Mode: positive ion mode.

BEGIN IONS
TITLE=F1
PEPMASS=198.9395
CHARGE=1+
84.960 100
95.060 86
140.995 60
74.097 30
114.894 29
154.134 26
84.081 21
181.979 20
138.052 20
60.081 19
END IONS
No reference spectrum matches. No formula scored well. tR 14 s.

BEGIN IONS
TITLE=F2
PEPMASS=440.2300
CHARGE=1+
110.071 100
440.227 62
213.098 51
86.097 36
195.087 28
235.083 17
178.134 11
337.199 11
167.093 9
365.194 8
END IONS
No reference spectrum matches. No formula scored well. Low-mass fragments fit 110.071 C5H8N3+, 86.097 C5H12N+. Often a marker: 110.071 (histidine immonium), 86.097 (leucine or isoleucine immonium); isomers are possible. tR 21 s.

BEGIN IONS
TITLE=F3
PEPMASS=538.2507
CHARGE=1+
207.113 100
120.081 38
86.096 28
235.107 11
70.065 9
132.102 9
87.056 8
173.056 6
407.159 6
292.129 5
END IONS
Likely formula C24H35N5O9 ([M+H]+, ion C24H36N5O9+). tR 181 s.
Peak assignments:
- 70.065 = C4H8N+
- 86.096 = C5H12N+
- 87.056 = C3H7N2O+
- 120.081 = C8H10N+
- 132.102 = C6H14NO2+
- 173.056 = C6H9N2O4+
- 207.113 = C11H15N2O2+
- 235.107 = C12H15N2O3+
- 292.129 = C14H18N3O4+

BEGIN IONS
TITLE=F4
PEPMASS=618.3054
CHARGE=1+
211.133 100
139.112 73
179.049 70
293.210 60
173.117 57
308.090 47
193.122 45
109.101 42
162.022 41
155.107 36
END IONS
Ion formula probably C28H48N3O10S+. A better scan would help confirm this. tR 257 s.
Peak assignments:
- 109.101 = C8H13+
- 139.112 = C9H15O+
- 155.107 = C9H15O2+
- 162.022 = C5H8NO3S+
- 173.117 = C9H17O3+
- 193.122 = C12H17O2+
- 211.133 = C12H19O3+
- 293.210 = C18H29O3+
- 308.090 = C10H18N3O6S+

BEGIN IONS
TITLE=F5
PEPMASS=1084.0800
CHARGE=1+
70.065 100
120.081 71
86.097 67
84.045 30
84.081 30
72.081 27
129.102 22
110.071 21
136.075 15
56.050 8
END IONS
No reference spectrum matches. No formula scored well. Low-mass fragments fit 136.075 C8H10NO+, 129.102 C6H13N2O+, 120.081 C8H10N+, 110.071 C5H8N3+, 86.097 C5H12N+, 84.081 C5H10N+, 84.045 C4H6NO+, 72.081 C4H10N+, 70.065 C4H8N+, 56.050 C3H6N+. Often a marker: 136.075 (tyrosine immonium), 120.081 (phenylalanine immonium), 110.071 (histidine immonium); isomers are possible. tR 274 s.

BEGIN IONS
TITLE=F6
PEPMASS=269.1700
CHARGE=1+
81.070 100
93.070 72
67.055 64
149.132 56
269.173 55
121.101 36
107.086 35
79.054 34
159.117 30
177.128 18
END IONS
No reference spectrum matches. No formula scored well. Low-mass fragments fit 149.132 C11H17+, 121.101 C9H13+, 107.086 C8H11+, 93.070 C7H9+, 81.070 C6H9+, 79.054 C6H7+, 67.055 C5H7+. tR 277 s.

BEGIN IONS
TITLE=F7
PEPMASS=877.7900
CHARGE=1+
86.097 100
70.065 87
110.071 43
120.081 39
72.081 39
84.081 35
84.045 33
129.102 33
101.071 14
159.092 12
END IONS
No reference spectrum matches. No formula scored well. Low-mass fragments fit 159.092 C10H11N2+, 129.102 C6H13N2O+, 120.081 C8H10N+, 110.071 C5H8N3+, 101.071 C4H9N2O+, 86.097 C5H12N+, 84.081 C5H10N+, 84.045 C4H6NO+, 72.081 C4H10N+, 70.065 C4H8N+. Often a marker: 120.081 (phenylalanine immonium), 110.071 (histidine immonium), 86.097 (leucine or isoleucine immonium); isomers are possible. tR 280 s.

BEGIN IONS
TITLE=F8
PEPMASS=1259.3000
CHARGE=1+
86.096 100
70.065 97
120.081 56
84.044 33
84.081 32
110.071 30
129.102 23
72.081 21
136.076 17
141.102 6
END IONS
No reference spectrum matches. No formula scored well. Low-mass fragments fit 136.076 C8H10NO+, 129.102 C6H13N2O+, 120.081 C8H10N+, 110.071 C5H8N3+, 86.096 C5H12N+, 84.081 C5H10N+, 84.044 C4H6NO+, 72.081 C4H10N+, 70.065 C4H8N+. Often a marker: 136.076 (tyrosine immonium), 120.081 (phenylalanine immonium), 110.071 (histidine immonium); isomers are possible. tR 281 s.

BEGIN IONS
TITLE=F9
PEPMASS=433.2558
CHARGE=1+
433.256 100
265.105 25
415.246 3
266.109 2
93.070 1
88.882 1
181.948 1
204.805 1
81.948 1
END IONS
Ion formula probably C23H38NaO6+. tR 301 s.
Peak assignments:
- 265.105 = C12H18NaO5+
- 415.246 = C23H36NaO5+ (H2O lost)
- 433.256 = precursor

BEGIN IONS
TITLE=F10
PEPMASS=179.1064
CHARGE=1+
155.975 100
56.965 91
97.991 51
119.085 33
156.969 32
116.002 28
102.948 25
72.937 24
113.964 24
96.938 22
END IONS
Likely formula C11H14O2 ([M+H]+, ion C11H15O2+). Much of the strong signal is not assigned to this ion. tR 348 s.

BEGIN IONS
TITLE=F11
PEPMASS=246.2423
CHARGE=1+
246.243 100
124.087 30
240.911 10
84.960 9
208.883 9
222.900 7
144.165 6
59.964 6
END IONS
Ion formula probably C14H32NO2+. tR 351 s.

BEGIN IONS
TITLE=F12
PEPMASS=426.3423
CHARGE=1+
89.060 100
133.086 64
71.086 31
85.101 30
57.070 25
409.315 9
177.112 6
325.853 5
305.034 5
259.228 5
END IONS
Tentatively CCCCCCCCCOCCOCCOCCOCCOCCOCCO or a related isomer (C21H44O7, [M+NH4]+). Likely class: Organooxygen compounds. tR 355 s.
Peak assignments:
- 57.070 = C4H9+
- 71.086 = C5H11+
- 85.101 = C6H13+
- 89.060 = C4H9O2+
- 133.086 = C6H13O3+
- 177.112 = C8H17O4+
- 409.315 = C21H45O7+ (NH3 lost)
Possible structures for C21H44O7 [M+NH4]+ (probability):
- CCCCCCCCCOCCOCCOCCOCCOCCOCCO 37%
- CC(C)CCCCCCOCCOCCOCCOCCOCCOCCO (in silico) 4%
- something else 59%

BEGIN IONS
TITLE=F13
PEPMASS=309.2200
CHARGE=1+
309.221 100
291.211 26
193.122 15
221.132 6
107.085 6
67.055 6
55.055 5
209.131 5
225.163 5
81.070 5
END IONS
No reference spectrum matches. No formula scored well. Low-mass fragments fit 107.085 C8H11+, 81.070 C6H9+, 67.055 C5H7+, 55.055 C4H7+. tR 357 s.

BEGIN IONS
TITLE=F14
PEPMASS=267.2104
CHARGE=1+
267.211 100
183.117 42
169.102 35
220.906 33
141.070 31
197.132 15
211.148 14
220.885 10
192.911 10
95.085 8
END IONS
Ion formula probably C20H27+. tR 357 s.
Peak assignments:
- 95.085 = C7H11+
- 141.070 = C11H9+
- 169.102 = C13H13+ (C7H14 lost)
- 183.117 = C14H15+ (C6H12 lost)
- 197.132 = C15H17+ (C5H10 lost)
- 211.148 = C16H19+ (C4H8 lost)
- 267.211 = precursor

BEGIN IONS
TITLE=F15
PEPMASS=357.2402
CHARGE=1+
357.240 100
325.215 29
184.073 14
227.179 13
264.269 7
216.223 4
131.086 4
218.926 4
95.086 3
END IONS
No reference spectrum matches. No formula scored well. Precursor loses CH4O to 325.215. Low-mass fragments fit 95.086 C7H11+. tR 371 s.

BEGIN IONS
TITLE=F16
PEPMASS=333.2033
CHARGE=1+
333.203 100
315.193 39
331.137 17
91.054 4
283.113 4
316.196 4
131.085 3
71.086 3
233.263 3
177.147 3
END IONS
Ion formula probably C18H30NaO4+. A better scan would help confirm this. tR 382 s.
Peak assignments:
- 71.086 = C5H11+
- 91.054 = C7H7+
- 131.085 = C10H11+
- 315.193 = C18H28NaO3+ (H2O lost)
- 333.203 = precursor

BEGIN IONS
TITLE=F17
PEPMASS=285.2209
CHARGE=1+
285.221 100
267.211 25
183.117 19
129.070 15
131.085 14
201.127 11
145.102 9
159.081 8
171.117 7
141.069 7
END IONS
Tentatively the lipid FA 20:5 (C20H30O2, [M+H-H2O]+). tR 384 s.
Peak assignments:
- 129.070 = C10H9+
- 131.085 = C10H11+
- 141.069 = C11H9+
- 145.102 = C11H13+
- 159.081 = C11H11O+
- 171.117 = C13H15+
- 183.117 = C14H15+
- 201.127 = C14H17O+ (C6H12 lost)
- 267.211 = C20H27+ (H2O lost)
- 285.221 = precursor

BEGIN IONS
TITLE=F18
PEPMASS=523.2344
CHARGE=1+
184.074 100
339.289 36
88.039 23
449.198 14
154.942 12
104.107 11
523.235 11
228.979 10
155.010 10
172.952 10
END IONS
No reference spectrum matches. No formula scored well. Low-mass fragments fit 104.107 C5H14NO+, 88.039 C3H6NO2+. tR 401 s.

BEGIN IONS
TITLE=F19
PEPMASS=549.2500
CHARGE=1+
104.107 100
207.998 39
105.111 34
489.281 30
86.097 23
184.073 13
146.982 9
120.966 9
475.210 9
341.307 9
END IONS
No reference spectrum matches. No formula scored well. Low-mass fragments fit 104.107 C5H14NO+, 86.097 C5H12N+. Often a marker: 104.107 (choline); isomers are possible. tR 411 s.

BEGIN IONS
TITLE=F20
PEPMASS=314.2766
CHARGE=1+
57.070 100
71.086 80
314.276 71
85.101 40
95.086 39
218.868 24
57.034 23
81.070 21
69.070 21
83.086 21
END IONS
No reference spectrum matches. No formula scored well. Low-mass fragments fit 95.086 C7H11+, 85.101 C6H13+, 83.086 C6H11+, 81.070 C6H9+, 71.086 C5H11+, 69.070 C5H9+, 57.070 C4H9+, 57.034 C3H5O+. tR 432 s.

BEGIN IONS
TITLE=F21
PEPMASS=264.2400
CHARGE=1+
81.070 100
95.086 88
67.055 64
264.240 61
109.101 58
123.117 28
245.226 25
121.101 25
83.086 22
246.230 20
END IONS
Tentatively the lipid FA 18:2 (C18H32O2, [M+H-H2O]+). What was isolated is the M+1 isotope of that ion. tR 438 s.

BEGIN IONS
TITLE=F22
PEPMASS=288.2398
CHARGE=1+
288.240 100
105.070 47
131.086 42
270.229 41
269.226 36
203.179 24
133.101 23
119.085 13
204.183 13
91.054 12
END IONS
Ion formula probably C20H31O+. What was isolated is the M+1 isotope of that ion. tR 443 s.

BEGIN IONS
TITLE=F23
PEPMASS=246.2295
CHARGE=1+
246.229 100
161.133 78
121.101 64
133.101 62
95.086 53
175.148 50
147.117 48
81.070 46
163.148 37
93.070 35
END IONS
Ion formula probably C18H29+. What was isolated is the M+1 isotope of that ion. tR 443 s.

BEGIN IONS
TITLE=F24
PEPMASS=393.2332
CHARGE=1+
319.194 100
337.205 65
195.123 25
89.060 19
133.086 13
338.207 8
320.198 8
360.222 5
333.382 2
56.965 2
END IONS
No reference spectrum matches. No formula scored well. Low-mass fragments fit 133.086 C6H13O3+, 89.060 C4H9O2+. Often a marker: 89.060 (polyethylene glycol unit); isomers are possible. tR 445 s.

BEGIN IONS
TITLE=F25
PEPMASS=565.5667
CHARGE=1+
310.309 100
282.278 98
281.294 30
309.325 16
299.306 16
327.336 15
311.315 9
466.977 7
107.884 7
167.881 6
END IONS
Composition C36H73N2O2+; not identified further. tR 518 s.

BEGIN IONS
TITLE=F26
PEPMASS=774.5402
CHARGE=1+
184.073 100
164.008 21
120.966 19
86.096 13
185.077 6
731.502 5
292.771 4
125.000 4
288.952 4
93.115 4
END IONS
Ion formula probably C45H77NO7P+. A better scan would help confirm this. tR 536 s.
Peak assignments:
- 86.096 = C5H12N+
- 125.000 = C2H6O4P+
- 184.073 = C5H15NO4P+
- 731.502 = C43H72O7P+ (C2H5N lost)

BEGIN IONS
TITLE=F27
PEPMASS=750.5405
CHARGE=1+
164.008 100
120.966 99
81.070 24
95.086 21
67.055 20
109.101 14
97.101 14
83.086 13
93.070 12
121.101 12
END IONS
Likely formula C41H78NO7P ([M+Na]+, ion C41H78NNaO7P+). Likely class: Glycerophospholipids. tR 537 s.
Peak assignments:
- 67.055 = C5H7+
- 81.070 = C6H9+
- 83.086 = C6H11+
- 93.070 = C7H9+
- 95.086 = C7H11+
- 97.101 = C7H13+
- 109.101 = C8H13+
- 121.101 = C9H13+
- 164.008 = C2H8NNaO4P+

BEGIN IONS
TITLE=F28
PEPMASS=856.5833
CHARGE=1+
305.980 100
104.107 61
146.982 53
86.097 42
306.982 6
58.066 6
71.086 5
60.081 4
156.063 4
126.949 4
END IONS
Ion formula probably C48H84NNaO8P+. Likely class: Glycerophospholipids. A better scan would help confirm this. tR 558 s.
Peak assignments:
- 58.066 = C3H8N+
- 71.086 = C5H11+
- 86.097 = C5H12N+
- 104.107 = C5H14NO+
- 146.982 = C2H5NaO4P+

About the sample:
Species: Mus musculus
Instrument: Q Exactive
Preparation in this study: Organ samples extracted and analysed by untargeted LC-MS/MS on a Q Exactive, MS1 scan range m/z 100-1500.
Sex: female
Data set: ABX 3D Mouse Plates 22-28
